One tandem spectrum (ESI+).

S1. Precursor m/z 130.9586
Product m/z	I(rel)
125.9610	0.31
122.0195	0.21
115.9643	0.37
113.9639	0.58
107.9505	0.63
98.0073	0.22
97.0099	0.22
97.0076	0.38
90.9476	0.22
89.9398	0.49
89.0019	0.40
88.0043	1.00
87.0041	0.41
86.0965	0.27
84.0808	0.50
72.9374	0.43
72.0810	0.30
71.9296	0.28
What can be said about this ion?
Unassigned. Eluted at 0.6 min.

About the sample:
Acquired on: Q Exactive
Study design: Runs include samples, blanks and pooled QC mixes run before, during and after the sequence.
Title: Laboratory UC Berkeley Metabolomics
